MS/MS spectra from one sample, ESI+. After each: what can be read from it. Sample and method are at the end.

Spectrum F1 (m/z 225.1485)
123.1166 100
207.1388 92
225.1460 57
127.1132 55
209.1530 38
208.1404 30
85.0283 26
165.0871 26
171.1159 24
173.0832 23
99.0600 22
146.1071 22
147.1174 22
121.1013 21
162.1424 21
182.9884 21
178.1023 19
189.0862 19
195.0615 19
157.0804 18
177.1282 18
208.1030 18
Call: Tentative composition C13H21O3+. RT = 141 s.
Candidates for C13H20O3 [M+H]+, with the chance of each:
0.07 CC(=O)C=CC12OC1(C)CC(O)CC2(C)C
0.06 CC(=O)C1C=C2C(C)(CCC(O)C2(C)C)O1
0.87 other
Fragment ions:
225.1460 C13H21O3+ (precursor)
207.1388 C13H19O2+ (loss of H2O)
177.1282 C12H17O+ (loss of CH4O2)
171.1159 C13H15+ (loss of 3 H2O)
147.1174 C11H15+ (loss of C2H6O3)
127.1132 C8H15O+ (loss of C5H6O2)
123.1166 C9H15+
121.1013 C9H13+
85.0283 C4H5O2+

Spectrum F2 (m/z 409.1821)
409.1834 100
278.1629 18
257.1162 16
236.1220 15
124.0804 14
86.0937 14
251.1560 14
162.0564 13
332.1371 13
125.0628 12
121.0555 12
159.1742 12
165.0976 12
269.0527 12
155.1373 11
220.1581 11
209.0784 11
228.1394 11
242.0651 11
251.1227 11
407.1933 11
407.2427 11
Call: Small ions: 159.1742 C10H23O+. No formula scored well. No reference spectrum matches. RT = 142 s

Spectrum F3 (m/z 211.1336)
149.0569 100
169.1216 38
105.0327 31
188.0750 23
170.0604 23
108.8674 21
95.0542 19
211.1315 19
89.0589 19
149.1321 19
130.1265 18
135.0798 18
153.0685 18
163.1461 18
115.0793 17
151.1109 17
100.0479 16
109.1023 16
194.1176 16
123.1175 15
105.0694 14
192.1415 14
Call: The ion is C12H19O3+. A better scan would help confirm this. Some main peaks are unassigned, so the spectrum may be mixed. RT = 143 s

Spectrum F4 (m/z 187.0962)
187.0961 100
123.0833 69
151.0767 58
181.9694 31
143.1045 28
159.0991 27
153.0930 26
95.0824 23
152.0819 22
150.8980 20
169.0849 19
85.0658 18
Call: The ion is C9H15O4+. A better scan would help confirm this. RT = 144 s

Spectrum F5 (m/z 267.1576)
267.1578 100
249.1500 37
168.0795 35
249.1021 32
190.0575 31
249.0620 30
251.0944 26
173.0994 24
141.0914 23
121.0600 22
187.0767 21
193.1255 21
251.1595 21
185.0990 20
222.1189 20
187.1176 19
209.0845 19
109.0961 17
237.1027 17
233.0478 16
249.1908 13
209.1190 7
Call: Tentative composition C15H23O4+. A better scan would help confirm this. Some main peaks are unassigned, so the spectrum may be mixed. RT = 144 s

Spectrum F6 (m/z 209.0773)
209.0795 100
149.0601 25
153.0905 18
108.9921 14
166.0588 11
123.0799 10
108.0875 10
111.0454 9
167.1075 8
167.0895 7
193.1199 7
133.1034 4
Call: Tentative composition C9H14NaO4+. A better scan would help confirm this. RT = 145 s.
Fragment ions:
209.0795 C9H14NaO4+ (precursor)
149.0601 C9H9O2+ (loss of H5NaO2)
111.0454 C6H7O2+ (loss of C3H7NaO2)

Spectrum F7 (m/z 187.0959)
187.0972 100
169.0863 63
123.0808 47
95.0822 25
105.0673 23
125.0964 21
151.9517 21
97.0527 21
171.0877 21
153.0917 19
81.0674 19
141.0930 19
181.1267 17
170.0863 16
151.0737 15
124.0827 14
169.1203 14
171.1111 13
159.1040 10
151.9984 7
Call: Ion C9H15O4+, likely [M+H]+ of C9H14O4; structure open. RT = 146 s

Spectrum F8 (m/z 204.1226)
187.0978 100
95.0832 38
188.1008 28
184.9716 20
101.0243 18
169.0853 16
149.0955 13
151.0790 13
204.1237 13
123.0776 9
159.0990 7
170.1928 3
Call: Ion C9H18NO4+, likely [M+NH4]+ of C9H14O4; structure open. A better scan would help confirm this. RT = 146 s.
Candidates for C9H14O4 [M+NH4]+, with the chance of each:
0.11 5-(2-Methylpropyl)tetrahydro-2-oxo-3-furancarboxylic acid, CC(C)CC1CC(C(=O)O)C(=O)O1
0.04 5-Butyltetrahydro-2-oxo-3-furancarboxylic acid, CCCCC1CC(C(=O)O)C(=O)O1
0.03 3-(Carboxymethyl)-2,2-dimethylcyclobutanecarboxylic acid, CC1(C)C(CC(=O)O)CC1C(=O)O
0.03 4-butyl-5-oxooxolane-2-carboxylic acid, CCCCC1CC(C(=O)O)OC1=O
0.79 other
Fragment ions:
204.1237 C9H18NO4+ (precursor)
187.0978 C9H15O4+ (loss of NH3)
169.0853 C9H13O3+ (loss of H2O + NH3)
101.0243 C4H5O3+

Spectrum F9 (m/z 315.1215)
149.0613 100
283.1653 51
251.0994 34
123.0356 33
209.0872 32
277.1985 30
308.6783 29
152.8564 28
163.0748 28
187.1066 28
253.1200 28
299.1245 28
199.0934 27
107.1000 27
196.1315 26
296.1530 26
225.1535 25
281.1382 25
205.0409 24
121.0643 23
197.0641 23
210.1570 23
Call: Tentative composition C18H19O5+. A better scan would help confirm this. Some main peaks are unassigned, so the spectrum may be mixed. RT = 146 s

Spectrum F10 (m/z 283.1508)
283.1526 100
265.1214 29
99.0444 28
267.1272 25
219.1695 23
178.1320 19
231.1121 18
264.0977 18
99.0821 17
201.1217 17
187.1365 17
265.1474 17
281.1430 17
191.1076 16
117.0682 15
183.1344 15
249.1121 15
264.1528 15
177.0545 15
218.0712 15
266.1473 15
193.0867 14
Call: Tentative composition C15H23O5+. A better scan would help confirm this. Some main peaks are unassigned, so the spectrum may be mixed. RT = 148 s

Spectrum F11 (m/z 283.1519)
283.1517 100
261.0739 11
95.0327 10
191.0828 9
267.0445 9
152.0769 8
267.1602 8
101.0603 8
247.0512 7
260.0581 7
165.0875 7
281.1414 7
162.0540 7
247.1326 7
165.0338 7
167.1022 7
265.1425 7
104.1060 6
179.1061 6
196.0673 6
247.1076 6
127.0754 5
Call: Tentative composition C15H23O5+. A better scan would help confirm this. RT = 149 s

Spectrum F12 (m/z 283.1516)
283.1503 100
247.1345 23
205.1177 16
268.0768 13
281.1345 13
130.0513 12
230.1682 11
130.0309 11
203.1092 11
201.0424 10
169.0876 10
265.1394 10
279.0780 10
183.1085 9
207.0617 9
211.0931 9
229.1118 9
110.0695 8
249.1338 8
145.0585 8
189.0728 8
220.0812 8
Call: Neutral losses: H2O to 265.1394. No formula scored well. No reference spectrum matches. RT = 151 s

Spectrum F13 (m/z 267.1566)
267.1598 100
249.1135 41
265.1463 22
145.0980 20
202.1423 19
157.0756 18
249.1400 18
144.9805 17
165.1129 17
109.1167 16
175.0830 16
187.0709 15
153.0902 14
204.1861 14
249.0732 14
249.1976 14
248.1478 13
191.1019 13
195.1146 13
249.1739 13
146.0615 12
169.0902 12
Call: Tentative composition C15H23O4+. A better scan would help confirm this. Some main peaks are unassigned, so the spectrum may be mixed. RT = 151 s

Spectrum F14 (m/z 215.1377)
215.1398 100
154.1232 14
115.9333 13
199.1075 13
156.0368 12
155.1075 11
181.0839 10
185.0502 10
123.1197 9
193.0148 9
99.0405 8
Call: The ion is C10H19N2O3+. A better scan would help confirm this. RT = 152 s

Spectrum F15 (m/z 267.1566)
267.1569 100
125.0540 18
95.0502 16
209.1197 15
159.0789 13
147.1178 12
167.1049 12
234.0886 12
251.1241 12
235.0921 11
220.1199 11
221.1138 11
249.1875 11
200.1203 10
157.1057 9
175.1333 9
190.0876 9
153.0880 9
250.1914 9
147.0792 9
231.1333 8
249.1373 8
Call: Tentative composition C15H23O4+. A better scan would help confirm this. RT = 153 s

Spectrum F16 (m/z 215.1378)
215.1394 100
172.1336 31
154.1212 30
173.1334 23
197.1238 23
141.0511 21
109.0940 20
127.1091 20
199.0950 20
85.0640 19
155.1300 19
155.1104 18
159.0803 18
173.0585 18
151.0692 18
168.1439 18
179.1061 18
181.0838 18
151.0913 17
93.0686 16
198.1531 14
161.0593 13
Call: The ion is C10H19N2O3+. A better scan would help confirm this. Some main peaks are unassigned, so the spectrum may be mixed. RT = 154 s

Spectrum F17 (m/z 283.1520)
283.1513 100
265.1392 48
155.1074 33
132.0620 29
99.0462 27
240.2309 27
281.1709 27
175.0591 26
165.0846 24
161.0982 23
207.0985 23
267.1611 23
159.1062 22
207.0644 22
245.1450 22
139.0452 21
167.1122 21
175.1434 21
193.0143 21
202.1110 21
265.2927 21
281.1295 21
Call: Tentative composition C15H23O5+. A better scan would help confirm this. Some main peaks are unassigned, so the spectrum may be mixed. RT = 155 s

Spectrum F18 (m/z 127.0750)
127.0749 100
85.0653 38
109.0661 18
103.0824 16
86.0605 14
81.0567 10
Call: Ion C7H11O2+, likely [M+H]+ of C7H10O2; structure open. RT = 156 s.
Candidates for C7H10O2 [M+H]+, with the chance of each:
0.07 2-methylbuta-1,3-dienyl acetate, C=CC(C)=COC(C)=O
0.04 4-methyl-7-oxabicyclo[2.2.1]heptan-2-one, CC12CCC(O1)C(=O)C2
0.04 [(1E,3E)-penta-1,3-dienyl] acetate, CC=CC=COC(C)=O
0.03 3E-Hepten-2,5-dione, CCC(=O)C=CC(C)=O
0.82 other
Fragment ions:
127.0749 C7H11O2+ (precursor)
109.0661 C7H9O+ (loss of H2O)
85.0653 C5H9O+ (loss of C2H2O)

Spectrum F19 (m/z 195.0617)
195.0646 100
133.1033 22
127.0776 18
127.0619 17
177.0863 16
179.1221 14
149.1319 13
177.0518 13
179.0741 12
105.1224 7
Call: The ion is C8H12NaO4+. Another ion of the same compound would help confirm this. RT = 156 s

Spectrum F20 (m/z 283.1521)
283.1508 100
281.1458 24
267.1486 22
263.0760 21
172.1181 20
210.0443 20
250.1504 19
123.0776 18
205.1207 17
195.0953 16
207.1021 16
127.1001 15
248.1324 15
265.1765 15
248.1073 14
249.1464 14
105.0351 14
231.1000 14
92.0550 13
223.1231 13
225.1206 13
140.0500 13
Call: Tentative composition C15H23O5+. A better scan would help confirm this. Some main peaks are unassigned, so the spectrum may be mixed. RT = 157 s

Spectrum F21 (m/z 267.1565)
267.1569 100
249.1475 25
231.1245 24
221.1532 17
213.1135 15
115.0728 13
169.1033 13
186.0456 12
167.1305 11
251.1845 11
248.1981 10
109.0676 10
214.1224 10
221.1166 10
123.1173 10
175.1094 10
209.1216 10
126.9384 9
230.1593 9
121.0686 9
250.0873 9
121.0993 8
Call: Tentative composition C15H23O4+. A better scan would help confirm this. RT = 157 s

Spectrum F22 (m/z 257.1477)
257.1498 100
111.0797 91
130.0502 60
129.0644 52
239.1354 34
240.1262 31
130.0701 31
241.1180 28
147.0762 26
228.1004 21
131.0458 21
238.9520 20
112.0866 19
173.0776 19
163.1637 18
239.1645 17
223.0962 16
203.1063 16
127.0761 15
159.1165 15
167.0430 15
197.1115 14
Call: Tentative composition C12H21N2O4+. RT = 157 s

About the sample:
Species: Homo sapiens
Acquired on: maXis
Study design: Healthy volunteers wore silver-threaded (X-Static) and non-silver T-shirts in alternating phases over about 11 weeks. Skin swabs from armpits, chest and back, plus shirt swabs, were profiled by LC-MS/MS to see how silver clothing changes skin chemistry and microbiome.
Run details: material: skin swab, armpit; time: Week 12; clinical group: healthy; method: reverse phase C18, positive ESI, Maxis Impact II
Title: Lululemon clothes study
Tags: clothes, beauty
